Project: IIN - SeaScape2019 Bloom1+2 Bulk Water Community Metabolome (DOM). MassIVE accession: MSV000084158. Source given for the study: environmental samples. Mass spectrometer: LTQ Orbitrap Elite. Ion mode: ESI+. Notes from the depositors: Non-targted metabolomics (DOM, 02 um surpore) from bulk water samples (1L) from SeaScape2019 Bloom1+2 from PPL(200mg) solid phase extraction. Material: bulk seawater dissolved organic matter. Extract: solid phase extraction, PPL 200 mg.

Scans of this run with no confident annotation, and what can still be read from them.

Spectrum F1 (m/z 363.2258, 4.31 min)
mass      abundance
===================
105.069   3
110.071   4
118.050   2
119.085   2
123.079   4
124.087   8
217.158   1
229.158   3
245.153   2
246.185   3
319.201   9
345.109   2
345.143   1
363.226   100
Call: Tentative composition C20H31N2O4+. A better scan would help confirm this.
Annotated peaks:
105.069 C8H9+
118.050 C4H8NO3+
119.085 C9H11+
217.158 C15H21O+
229.158 C16H21O+
245.153 C16H21O2+
246.185 C16H24NO+
319.201 C18H27N2O3+ (loss of C2H4O)
363.226 C20H31N2O4+ (precursor)

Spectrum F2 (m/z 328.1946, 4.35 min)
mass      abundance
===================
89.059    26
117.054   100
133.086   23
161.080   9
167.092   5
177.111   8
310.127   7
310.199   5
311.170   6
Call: [M+NH4]+ of C13H26O8, probably COC(=O)COCCOCCOCCOCCOCCO. Class: Carboxylic acids and derivatives.
Annotated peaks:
89.059 C4H9O2+
117.054 C5H9O3+
133.086 C6H13O3+
161.080 C7H13O4+
177.111 C8H17O4+
Ranked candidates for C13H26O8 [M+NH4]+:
COC(=O)COCCOCCOCCOCCOCCO: 0.71
other: 0.29

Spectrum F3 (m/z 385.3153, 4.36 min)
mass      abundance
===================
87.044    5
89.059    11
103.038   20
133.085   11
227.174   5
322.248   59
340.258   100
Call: Losses from the precursor: C2H7N to 340.258. Fragments with one fitting formula: 133.085 C6H13O3+, 103.038 C4H7O3+, 89.059 C4H9O2+, 87.044 C4H7O2+. No formula scored well. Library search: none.

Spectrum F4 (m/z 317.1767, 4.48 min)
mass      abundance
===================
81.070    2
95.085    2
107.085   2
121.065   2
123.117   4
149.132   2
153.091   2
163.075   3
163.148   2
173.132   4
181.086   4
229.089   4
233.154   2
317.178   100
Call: Fragments with one fitting formula: 173.132 C13H17+, 163.148 C12H19+, 153.091 C9H13O2+, 149.132 C11H17+, 123.117 C9H15+, 107.085 C8H11+, 95.085 C7H11+, 81.070 C6H9+. Tentative formulas, best first: C16H29O4S+ (score 0.40, explains 96%). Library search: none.

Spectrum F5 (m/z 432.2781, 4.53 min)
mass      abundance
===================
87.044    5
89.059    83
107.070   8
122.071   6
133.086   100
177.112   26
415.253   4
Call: [M+NH4]+ of C18H38O10, probably Nonaethylene glycol, OCCOCCOCCOCCOCCOCCOCCOCCOCCO. Class: Organooxygen compounds.
Annotated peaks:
87.044 C4H7O2+
89.059 C4H9O2+
107.070 C4H11O3+
133.086 C6H13O3+
177.112 C8H17O4+
415.253 C18H39O10+ (loss of NH3)
Ranked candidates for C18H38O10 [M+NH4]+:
Nonaethylene glycol, OCCOCCOCCOCCOCCOCCOCCOCCOCCO: 0.87
other: 0.13

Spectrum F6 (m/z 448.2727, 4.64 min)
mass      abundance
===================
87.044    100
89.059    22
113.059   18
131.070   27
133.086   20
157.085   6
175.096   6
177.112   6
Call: Tentative composition C18H42NO11+.
Annotated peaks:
87.044 C4H7O2+
89.059 C4H9O2+
113.059 C6H9O2+
131.070 C6H11O3+
133.086 C6H13O3+
157.085 C8H13O3+
175.096 C8H15O4+
177.112 C8H17O4+

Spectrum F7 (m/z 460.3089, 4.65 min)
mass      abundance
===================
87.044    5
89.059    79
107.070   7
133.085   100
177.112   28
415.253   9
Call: [M+NH4]+ of C20H42O10; best candidate, uncertain: PEG-10EO, CCOCCOCCOCCOCCOCCOCCOCCOCCOCCO. Class: Organooxygen compounds.
Annotated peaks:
87.044 C4H7O2+
89.059 C4H9O2+
107.070 C4H11O3+
133.085 C6H13O3+
177.112 C8H17O4+
415.253 C18H39O10+ (loss of C2H7N)
Ranked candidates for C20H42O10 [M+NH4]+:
PEG-10EO, CCOCCOCCOCCOCCOCCOCCOCCOCCOCCO: 0.54
other: 0.46

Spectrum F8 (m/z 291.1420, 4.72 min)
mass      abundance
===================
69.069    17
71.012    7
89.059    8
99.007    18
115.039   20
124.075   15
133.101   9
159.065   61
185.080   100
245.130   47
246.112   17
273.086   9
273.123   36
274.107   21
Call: Fragments with one fitting formula: 159.065 C7H11O4+, 133.101 C10H13+, 124.075 C7H10NO+, 115.039 C5H7O3+, 99.007 C4H3O3+, 89.059 C4H9O2+, 71.012 C3H3O2+, 69.069 C5H9+. No formula scored well. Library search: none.

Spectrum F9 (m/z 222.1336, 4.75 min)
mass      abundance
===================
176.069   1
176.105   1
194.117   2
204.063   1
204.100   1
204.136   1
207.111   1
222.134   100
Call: Tentative composition C10H16N5O+.

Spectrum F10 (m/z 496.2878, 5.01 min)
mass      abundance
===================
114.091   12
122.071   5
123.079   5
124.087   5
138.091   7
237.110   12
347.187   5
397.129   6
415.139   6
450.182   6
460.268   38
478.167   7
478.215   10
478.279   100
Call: C26H42NO8+; most likely C26H41NO8 as [M+H]+. No structure assigned.
Annotated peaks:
114.091 C6H12NO+
123.079 C8H11O+
138.091 C8H12NO+
460.268 C26H38NO6+ (loss of 2 H2O)
478.279 C26H40NO7+ (loss of H2O)

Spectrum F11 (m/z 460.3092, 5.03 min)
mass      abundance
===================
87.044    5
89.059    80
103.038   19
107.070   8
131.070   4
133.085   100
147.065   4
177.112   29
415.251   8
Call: [M+NH4]+ of C20H42O10; best candidate, uncertain: PEG-10EO, CCOCCOCCOCCOCCOCCOCCOCCOCCOCCO.
Annotated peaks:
87.044 C4H7O2+
89.059 C4H9O2+
103.038 C4H7O3+
107.070 C4H11O3+
131.070 C6H11O3+
133.085 C6H13O3+
147.065 C6H11O4+
177.112 C8H17O4+
415.251 C18H39O10+ (loss of C2H7N)
Ranked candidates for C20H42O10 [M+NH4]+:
PEG-10EO, CCOCCOCCOCCOCCOCCOCCOCCOCCOCCO: 0.54
other: 0.46

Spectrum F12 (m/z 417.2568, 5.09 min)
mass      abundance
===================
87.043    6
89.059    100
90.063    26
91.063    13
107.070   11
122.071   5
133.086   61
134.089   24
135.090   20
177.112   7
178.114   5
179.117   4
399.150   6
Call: Fragments with one fitting formula: 133.086 C6H13O3+, 122.071 C6H8N3+, 107.070 C4H11O3+, 89.059 C4H9O2+, 87.043 C4H7O2+. Possible markers: 133.086 (polyethylene glycol unit), 89.059 (polyethylene glycol unit). Tentative formulas, best first: C20H37N2O7+ (score 0.34, explains 46%). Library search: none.

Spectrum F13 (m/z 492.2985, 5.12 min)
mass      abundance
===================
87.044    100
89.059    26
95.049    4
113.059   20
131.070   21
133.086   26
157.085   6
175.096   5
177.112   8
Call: Tentatively OCCOCCOCCOCCOCCOOCCOCCOCCOCCOCCO or a related isomer (C20H42O12, [M+NH4]+). Class: Organooxygen compounds.
Annotated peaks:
87.044 C4H7O2+
89.059 C4H9O2+
95.049 C6H7O+
113.059 C6H9O2+
131.070 C6H11O3+
133.086 C6H13O3+
157.085 C8H13O3+
175.096 C8H15O4+
177.112 C8H17O4+
Ranked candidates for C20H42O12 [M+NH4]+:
OCCOCCOCCOCCOCCOOCCOCCOCCOCCOCCO: 0.20
other: 0.80

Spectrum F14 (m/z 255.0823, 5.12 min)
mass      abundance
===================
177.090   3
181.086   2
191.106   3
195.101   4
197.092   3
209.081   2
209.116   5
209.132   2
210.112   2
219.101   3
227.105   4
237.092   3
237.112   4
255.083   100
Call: Reads as calcium adduct ion (CaC10H19N2OS+).

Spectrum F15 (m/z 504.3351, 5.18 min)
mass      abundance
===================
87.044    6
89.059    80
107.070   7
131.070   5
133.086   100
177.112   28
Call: [M+NH4]+ of C22H46O11; best candidate, uncertain: CCOCCOCCOCCOCCOCCOCCOCCOCCOCCOCCO. Class: Organooxygen compounds.
Annotated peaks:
87.044 C4H7O2+
89.059 C4H9O2+
107.070 C4H11O3+
131.070 C6H11O3+
133.086 C6H13O3+
177.112 C8H17O4+
Ranked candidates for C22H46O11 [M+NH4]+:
CCOCCOCCOCCOCCOCCOCCOCCOCCOCCOCCO: 0.64
OCCOCCOCCOCCOCCCCOCCOCCOCCOCCOCCO: 0.03
other: 0.33

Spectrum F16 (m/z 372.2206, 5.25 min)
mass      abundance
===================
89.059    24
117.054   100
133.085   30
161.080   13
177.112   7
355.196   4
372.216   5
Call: [M+NH4]+ of C15H30O9, probably COC(=O)COCCOCCOCCOCCOCCOCCO. Class: Carboxylic acids and derivatives.
Annotated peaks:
89.059 C4H9O2+
117.054 C5H9O3+
133.085 C6H13O3+
161.080 C7H13O4+
177.112 C8H17O4+
355.196 C15H31O9+ (loss of NH3)
Ranked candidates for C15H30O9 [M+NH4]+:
COC(=O)COCCOCCOCCOCCOCCOCCO: 0.73
O=C(O)CCOCCOCCOCCOCCOCCOCCO: 0.05
other: 0.22

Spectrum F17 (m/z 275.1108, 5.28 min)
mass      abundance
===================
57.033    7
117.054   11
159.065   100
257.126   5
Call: Tentative composition C12H19O7+.
Annotated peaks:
57.033 C3H5O+
117.054 C5H9O3+
159.065 C7H11O4+
Ranked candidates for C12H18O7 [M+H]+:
2,3-diacetyloxypropyl 4-oxopentanoate, CC(=O)CCC(=O)OCC(COC(C)=O)OC(C)=O: 0.09
CC(=O)CCC(=O)OC(COC(C)=O)COC(C)=O (in silico): 0.08
other: 0.83

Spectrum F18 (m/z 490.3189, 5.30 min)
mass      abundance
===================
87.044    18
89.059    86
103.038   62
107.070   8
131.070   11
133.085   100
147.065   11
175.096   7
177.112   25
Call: [M+NH4]+ of C21H44O11; best candidate, uncertain: COCCOCCOCCOCCOCCOCCOCCOCCOCCOCCO. Class: Organooxygen compounds.
Annotated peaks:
87.044 C4H7O2+
89.059 C4H9O2+
103.038 C4H7O3+
107.070 C4H11O3+
131.070 C6H11O3+
133.085 C6H13O3+
147.065 C6H11O4+
175.096 C8H15O4+
177.112 C8H17O4+
Ranked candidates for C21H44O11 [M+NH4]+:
COCCOCCOCCOCCOCCOCCOCCOCCOCCOCCO: 0.53
other: 0.47

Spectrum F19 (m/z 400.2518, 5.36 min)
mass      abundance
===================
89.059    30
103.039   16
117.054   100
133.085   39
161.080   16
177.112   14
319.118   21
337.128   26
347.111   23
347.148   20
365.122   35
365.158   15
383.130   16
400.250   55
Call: Fragments with one fitting formula: 161.080 C7H13O4+, 133.085 C6H13O3+, 117.054 C5H9O3+, 103.039 C4H7O3+, 89.059 C4H9O2+. Possible markers: 133.085 (polyethylene glycol unit), 89.059 (polyethylene glycol unit). No formula scored well. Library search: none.

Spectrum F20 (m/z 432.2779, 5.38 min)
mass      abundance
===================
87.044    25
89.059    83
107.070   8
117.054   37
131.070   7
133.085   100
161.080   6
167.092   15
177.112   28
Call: [M+NH4]+ of C18H38O10, probably Nonaethylene glycol, OCCOCCOCCOCCOCCOCCOCCOCCOCCO. Class: Organooxygen compounds.
Annotated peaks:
87.044 C4H7O2+
89.059 C4H9O2+
107.070 C4H11O3+
117.054 C5H9O3+
131.070 C6H11O3+
133.085 C6H13O3+
161.080 C7H13O4+
177.112 C8H17O4+
Ranked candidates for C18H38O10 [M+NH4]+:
Nonaethylene glycol, OCCOCCOCCOCCOCCOCCOCCOCCOCCO: 0.84
other: 0.16

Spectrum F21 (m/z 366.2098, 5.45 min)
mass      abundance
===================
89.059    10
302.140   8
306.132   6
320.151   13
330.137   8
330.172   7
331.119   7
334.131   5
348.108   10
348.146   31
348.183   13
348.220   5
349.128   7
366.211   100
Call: Fragments with one fitting formula: 89.059 C4H9O2+. Possible markers: 89.059 (polyethylene glycol unit). No formula scored well. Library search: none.

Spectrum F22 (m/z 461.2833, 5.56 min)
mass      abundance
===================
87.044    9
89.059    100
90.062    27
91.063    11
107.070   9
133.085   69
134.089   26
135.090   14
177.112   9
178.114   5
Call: Fragments with one fitting formula: 133.085 C6H13O3+, 107.070 C4H11O3+, 89.059 C4H9O2+, 87.044 C4H7O2+. Possible markers: 133.085 (polyethylene glycol unit), 89.059 (polyethylene glycol unit). Tentative formulas, best first: C22H41N2O8+ (score 0.34, explains 49%). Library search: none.

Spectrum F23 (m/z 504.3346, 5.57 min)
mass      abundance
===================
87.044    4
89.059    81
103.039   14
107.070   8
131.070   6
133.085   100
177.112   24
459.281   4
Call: [M+NH4]+ of C22H46O11; best candidate, uncertain: CCOCCOCCOCCOCCOCCOCCOCCOCCOCCOCCO. Class: Organooxygen compounds.
Annotated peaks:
87.044 C4H7O2+
89.059 C4H9O2+
103.039 C4H7O3+
107.070 C4H11O3+
131.070 C6H11O3+
133.085 C6H13O3+
177.112 C8H17O4+
Ranked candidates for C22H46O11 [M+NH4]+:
CCOCCOCCOCCOCCOCCOCCOCCOCCOCCOCCO: 0.63
OCCOCCOCCOCCOCCCCOCCOCCOCCOCCOCCO: 0.03
other: 0.34

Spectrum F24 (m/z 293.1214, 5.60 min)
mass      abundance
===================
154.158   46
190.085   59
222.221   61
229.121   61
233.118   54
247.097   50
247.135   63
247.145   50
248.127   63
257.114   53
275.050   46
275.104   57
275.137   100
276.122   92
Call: Tentative composition C12H21O8+. Another ion of the same compound would help confirm this.

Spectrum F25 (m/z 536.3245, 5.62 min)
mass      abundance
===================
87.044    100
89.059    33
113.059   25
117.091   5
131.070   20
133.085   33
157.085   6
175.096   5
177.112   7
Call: C22H50NO13+; most likely C22H46O13 as [M+NH4]+. No structure assigned. Class: Organooxygen compounds.
Annotated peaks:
87.044 C4H7O2+
89.059 C4H9O2+
113.059 C6H9O2+
117.091 C6H13O2+
131.070 C6H11O3+
133.085 C6H13O3+
157.085 C8H13O3+
175.096 C8H15O4+
177.112 C8H17O4+

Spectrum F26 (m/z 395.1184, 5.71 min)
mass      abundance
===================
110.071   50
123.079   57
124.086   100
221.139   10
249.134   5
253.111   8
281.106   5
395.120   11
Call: Fragments with one fitting formula: 124.086 C6H10N3+, 110.071 C5H8N3+. Possible markers: 110.071 (histidine immonium). Tentative formulas, best first: C17H23N4O3S2+ (score 0.43, explains 98%). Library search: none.

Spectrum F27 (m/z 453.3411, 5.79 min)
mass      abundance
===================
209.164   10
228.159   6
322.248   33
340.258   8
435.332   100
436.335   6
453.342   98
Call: [M+H]+ of C24H44N4O4; best candidate, uncertain: O=C1CCCCCNC(=O)CCCCCNC(=O)CCCCCNC(=O)CCCCCN1.
Annotated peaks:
209.164 C12H21N2O+
228.159 C12H22NO3+
322.248 C18H32N3O2+
340.258 C18H34N3O3+
435.332 C24H43N4O3+ (loss of H2O)
453.342 C24H45N4O4+ (precursor)
Ranked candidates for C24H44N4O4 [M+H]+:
O=C1CCCCCNC(=O)CCCCCNC(=O)CCCCCNC(=O)CCCCCN1: 0.65
other: 0.35

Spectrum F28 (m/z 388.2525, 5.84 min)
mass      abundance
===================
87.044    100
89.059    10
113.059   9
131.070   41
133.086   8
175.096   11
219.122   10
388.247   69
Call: Fragments with one fitting formula: 133.086 C6H13O3+, 131.070 C6H11O3+, 113.059 C6H9O2+, 89.059 C4H9O2+, 87.044 C4H7O2+. No formula scored well. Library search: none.

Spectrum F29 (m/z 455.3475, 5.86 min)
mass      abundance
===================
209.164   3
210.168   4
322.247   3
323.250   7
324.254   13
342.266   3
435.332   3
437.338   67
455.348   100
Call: Tentative composition C24H45N4O4+. The selected precursor is its M+2 isotope peak.
